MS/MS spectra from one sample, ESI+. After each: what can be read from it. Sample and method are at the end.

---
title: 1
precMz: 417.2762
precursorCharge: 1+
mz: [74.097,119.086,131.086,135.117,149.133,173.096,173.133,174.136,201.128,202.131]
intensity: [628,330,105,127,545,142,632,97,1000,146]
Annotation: Small ions: 173.133 C13H17+, 131.086 C10H11+, 119.086 C9H11+, 74.097 C4H12N+. Retention 37.1 min.

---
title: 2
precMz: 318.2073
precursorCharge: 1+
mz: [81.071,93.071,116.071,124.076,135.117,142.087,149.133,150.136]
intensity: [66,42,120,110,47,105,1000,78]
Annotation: Small ions: 124.076 C7H10NO+, 116.071 C5H10NO2+, 81.071 C6H9+. Retention 37.0 min.

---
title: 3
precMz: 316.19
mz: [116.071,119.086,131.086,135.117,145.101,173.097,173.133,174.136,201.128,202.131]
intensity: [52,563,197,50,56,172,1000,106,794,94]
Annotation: Small ions: 173.133 C13H17+, 145.101 C11H13+, 131.086 C10H11+, 119.086 C9H11+, 116.071 C5H10NO2+. Retention 37.0 min.

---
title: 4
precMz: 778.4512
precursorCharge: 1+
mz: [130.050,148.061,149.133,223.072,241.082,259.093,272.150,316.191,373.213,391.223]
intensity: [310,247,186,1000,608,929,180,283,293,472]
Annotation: Small ions: 130.050 C5H8NO3+. Retention 37.1 min.

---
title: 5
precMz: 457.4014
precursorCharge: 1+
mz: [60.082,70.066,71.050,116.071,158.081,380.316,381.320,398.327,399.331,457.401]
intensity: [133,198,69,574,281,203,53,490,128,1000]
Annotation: Small ions: 116.071 C5H10NO2+, 71.050 C4H7O+, 70.066 C4H8N+, 60.082 C3H10N+. Possible markers: 70.066 (proline immonium). Retention 37.0 min.

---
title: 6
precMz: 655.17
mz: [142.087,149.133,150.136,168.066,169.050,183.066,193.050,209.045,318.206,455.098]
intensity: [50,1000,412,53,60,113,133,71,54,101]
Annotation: Not annotated. Retention 37.0 min.

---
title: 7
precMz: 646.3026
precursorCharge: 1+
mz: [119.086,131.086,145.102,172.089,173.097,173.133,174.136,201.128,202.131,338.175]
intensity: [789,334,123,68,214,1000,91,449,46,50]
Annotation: Small ions: 173.133 C13H17+, 145.102 C11H13+, 131.086 C10H11+, 119.086 C9H11+. Retention 37.1 min.

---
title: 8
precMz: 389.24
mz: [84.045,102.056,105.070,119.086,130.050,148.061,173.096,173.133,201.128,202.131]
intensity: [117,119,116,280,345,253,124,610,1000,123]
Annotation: Small ions: 173.133 C13H17+, 130.050 C5H8NO3+, 119.086 C9H11+, 105.070 C8H9+, 102.056 C4H8NO2+, 84.045 C4H6NO+. Retention 36.9 min.

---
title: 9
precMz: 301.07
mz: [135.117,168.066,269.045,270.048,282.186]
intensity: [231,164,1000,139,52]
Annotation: Unassigned. Retention 37.0 min.

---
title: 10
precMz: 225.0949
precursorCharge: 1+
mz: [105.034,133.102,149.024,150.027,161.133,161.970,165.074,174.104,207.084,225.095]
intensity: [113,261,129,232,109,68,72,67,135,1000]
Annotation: Small ions: 161.133 C12H17+, 133.102 C10H13+. Retention 37.0 min.

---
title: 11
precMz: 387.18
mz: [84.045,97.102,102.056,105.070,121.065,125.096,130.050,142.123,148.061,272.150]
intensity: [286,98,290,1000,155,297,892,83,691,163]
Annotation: Small ions: 130.050 C5H8NO3+, 125.096 C8H13O+, 121.065 C8H9O+, 105.070 C8H9+, 102.056 C4H8NO2+, 97.102 C7H13+, 84.045 C4H6NO+. Possible markers: 84.045 (glutamate or glutamine fragment). Retention 37.0 min.

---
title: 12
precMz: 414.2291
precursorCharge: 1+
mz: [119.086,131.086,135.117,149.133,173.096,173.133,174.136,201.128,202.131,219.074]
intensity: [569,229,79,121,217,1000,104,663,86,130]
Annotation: Small ions: 173.133 C13H17+, 131.086 C10H11+, 119.086 C9H11+. Retention 37.1 min.

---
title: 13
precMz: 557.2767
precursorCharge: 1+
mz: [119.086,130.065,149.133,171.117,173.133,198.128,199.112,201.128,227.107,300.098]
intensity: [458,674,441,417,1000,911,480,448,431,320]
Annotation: Small ions: 173.133 C13H17+, 171.117 C13H15+, 130.065 C9H8N+, 119.086 C9H11+. Possible markers: 130.065 (indole methylene). Retention 37.1 min.

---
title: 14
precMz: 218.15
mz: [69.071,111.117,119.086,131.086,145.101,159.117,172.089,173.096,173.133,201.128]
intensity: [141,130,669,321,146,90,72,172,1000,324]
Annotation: Small ions: 69.071 C5H9+. Retention 37.0 min.

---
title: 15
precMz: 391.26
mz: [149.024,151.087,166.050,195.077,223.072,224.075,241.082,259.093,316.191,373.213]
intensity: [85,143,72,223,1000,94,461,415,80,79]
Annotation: Unknown. Retention 37.0 min.

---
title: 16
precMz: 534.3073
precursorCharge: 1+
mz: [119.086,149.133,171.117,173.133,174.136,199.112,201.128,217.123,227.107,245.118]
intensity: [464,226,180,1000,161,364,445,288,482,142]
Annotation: Small ions: 173.133 C13H17+, 171.117 C13H15+, 119.086 C9H11+. Retention 36.9 min.

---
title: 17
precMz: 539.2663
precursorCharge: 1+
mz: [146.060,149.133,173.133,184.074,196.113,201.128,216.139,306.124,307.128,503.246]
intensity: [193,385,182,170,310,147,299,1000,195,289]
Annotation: Small ions: 173.133 C13H17+. Retention 37.0 min.

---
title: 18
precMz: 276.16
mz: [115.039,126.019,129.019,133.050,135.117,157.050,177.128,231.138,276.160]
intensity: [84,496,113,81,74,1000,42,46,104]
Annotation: Small ions: 126.019 C5H4NO3+, 115.039 C5H7O3+. Retention 36.9 min.

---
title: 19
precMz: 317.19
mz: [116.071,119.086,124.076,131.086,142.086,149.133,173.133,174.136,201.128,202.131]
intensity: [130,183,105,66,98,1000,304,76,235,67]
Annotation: Small ions: 173.133 C13H17+, 131.086 C10H11+, 124.076 C7H10NO+, 119.086 C9H11+, 116.071 C5H10NO2+. Retention 37.1 min.

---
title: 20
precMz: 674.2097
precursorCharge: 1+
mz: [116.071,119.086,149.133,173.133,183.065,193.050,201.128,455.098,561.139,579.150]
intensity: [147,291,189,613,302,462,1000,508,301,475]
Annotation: Small ions: 173.133 C13H17+, 119.086 C9H11+, 116.071 C5H10NO2+. Retention 37.1 min.

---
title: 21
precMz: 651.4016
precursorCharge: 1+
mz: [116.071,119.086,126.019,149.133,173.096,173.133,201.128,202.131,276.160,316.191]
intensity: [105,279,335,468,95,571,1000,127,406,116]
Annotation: Small ions: 173.133 C13H17+, 126.019 C5H4NO3+, 119.086 C9H11+, 116.071 C5H10NO2+. Retention 37.0 min.

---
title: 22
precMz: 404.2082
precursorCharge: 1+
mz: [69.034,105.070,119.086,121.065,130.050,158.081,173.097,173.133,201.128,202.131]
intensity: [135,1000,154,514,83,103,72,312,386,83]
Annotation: Small ions: 173.133 C13H17+, 130.050 C5H8NO3+, 121.065 C8H9O+, 119.086 C9H11+, 105.070 C8H9+, 69.034 C4H5O+. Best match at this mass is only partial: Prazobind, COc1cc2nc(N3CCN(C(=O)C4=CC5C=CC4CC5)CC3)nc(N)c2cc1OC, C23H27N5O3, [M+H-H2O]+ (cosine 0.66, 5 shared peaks). Retention 37.0 min.

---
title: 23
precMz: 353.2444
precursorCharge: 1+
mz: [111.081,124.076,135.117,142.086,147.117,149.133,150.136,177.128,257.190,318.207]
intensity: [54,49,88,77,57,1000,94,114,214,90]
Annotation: Small ions: 147.117 C11H15+, 111.081 C7H11O+. Retention 37.0 min.

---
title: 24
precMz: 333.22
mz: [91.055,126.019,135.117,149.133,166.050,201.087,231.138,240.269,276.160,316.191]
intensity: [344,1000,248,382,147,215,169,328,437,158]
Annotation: Small ions: 126.019 C5H4NO3+, 91.055 C7H7+. Possible markers: 91.055 (benzyl or tropylium). Retention 37.0 min.

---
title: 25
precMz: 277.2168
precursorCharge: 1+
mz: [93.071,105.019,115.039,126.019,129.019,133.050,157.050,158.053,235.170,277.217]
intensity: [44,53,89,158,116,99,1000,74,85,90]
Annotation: No confident match or formula. Retention 37.1 min.

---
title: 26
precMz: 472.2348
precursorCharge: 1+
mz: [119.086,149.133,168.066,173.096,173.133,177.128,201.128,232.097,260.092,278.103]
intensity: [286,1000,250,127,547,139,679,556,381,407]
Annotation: Small ions: 173.133 C13H17+, 119.086 C9H11+. Retention 37.1 min.

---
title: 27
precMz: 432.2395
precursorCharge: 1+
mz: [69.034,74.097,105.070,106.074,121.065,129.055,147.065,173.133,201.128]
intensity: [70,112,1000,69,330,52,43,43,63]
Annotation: Small ions: 129.055 C6H9O3+, 121.065 C8H9O+, 105.070 C8H9+, 74.097 C4H12N+, 69.034 C4H5O+. Retention 37.0 min.

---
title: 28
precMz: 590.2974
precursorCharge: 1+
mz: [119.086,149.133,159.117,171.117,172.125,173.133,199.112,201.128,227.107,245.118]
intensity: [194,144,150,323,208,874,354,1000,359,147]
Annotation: Small ions: 173.133 C13H17+, 171.117 C13H15+, 159.117 C12H15+, 119.086 C9H11+. Retention 37.0 min.

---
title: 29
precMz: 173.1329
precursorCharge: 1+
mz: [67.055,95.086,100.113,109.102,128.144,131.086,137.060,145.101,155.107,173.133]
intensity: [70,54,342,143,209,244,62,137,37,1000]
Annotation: Small ions: 145.101 C11H13+, 131.086 C10H11+, 95.086 C7H11+, 67.055 C5H7+. Retention 36.9 min.

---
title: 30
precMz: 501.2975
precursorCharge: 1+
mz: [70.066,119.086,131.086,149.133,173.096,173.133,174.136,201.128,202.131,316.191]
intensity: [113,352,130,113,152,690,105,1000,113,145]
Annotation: Small ions: 173.133 C13H17+, 131.086 C10H11+, 119.086 C9H11+, 70.066 C4H8N+. Retention 37.0 min.

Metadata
Species: Aspergillus aculeatus
Mass spectrometer: Q Exactive
Study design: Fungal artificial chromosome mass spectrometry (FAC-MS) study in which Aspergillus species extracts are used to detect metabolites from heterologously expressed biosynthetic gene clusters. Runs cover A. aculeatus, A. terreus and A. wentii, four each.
Dataset: FAC-MS A terreus
